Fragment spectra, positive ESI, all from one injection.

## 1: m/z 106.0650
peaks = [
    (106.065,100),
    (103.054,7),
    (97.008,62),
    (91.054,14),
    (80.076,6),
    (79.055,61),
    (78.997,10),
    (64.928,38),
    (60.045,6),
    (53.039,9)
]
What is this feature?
Ion formula C7H8N+; adduct and structure open. Retention time: 179 s.

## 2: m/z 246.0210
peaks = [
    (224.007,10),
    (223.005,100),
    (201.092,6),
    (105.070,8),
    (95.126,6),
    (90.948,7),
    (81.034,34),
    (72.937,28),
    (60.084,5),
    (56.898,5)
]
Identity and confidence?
By mass alone: 81.034 C5H5O+. No formula scored well. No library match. Retention time: 220 s.

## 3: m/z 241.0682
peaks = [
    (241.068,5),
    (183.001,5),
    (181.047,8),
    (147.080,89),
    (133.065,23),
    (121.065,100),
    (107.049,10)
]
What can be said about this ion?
Formula candidates: C15H13OS+ (score 0.72, explains 71%). The first would be C15H12OS as [M+H]+. Assuming C15H13OS+: peaks explained: 133.065 C9H9O+, 121.065 C8H9O+, 107.049 C7H7O+. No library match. Retention time: 226 s.

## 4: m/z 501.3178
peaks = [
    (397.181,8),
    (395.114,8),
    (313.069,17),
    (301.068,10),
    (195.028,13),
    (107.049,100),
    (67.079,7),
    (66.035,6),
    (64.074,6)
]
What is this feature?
By mass alone: 107.049 C7H7O+. Formula candidates: C23H50O9P+ (score 0.34, explains 40%). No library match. Retention time: 315 s.

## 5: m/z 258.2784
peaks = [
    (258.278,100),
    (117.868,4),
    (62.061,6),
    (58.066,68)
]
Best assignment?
Ion C16H36NO+, likely [M+H]+ of C16H35NO; structure open. Confidence 0.72. Retention time: 374 s.
Annotated peaks: 58.066 C3H8N+ | 62.061 C2H8NO+ | 258.278 C16H36NO+ (precursor)

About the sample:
Species: Rattus
Instrument: Q Exactive
Preparation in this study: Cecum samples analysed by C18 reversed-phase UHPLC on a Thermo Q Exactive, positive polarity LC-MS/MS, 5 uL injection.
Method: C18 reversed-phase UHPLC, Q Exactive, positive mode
Material: cecum
Data set: SEED - Rat Cecum
MassIVE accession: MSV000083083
